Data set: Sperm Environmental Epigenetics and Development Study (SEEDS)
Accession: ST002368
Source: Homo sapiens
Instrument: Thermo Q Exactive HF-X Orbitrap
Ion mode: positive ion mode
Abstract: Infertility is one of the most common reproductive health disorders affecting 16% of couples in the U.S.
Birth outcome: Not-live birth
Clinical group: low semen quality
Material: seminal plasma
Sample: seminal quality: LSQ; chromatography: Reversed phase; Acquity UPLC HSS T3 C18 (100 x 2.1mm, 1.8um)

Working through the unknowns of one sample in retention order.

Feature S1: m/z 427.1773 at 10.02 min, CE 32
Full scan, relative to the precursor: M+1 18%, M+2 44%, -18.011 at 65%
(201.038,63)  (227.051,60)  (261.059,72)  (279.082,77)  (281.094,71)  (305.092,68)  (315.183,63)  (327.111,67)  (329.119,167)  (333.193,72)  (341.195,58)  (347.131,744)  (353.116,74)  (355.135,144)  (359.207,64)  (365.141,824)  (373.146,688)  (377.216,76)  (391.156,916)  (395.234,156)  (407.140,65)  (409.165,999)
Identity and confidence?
Precursor loses 2 H2O to 391.156, 3 H2O to 373.146.

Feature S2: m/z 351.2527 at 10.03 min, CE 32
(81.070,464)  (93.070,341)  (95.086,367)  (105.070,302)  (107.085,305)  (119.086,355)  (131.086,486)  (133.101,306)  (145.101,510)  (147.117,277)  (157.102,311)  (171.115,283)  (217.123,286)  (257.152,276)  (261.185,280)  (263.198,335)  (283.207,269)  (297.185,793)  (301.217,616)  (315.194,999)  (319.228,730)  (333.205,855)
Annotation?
Tentative composition C21H35O4+. Estimated probability 0.77. The spectrum may be mixed.
Assigned peaks: 319.228: C20H31O3+ | 301.217: C20H29O2+ | 283.207: C20H27O+ | 261.185: C17H25O2+ | 157.102: C12H13+ | 147.117: C11H15+ | 145.101: C11H13+ | 133.101: C10H13+ | 131.086: C10H11+ | 119.086: C9H11+ | 107.085: C8H11+ | 105.070: C8H9+ | 95.086: C7H11+ | 93.070: C7H9+ | 81.070: C6H9+

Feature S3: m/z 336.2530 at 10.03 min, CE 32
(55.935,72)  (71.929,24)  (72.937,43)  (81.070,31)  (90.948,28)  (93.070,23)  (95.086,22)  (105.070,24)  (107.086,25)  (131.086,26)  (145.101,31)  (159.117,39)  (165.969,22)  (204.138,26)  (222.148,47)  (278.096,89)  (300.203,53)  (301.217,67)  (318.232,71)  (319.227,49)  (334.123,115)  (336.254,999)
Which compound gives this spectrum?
Tentative composition C20H34NO3+. The spectrum may be mixed.
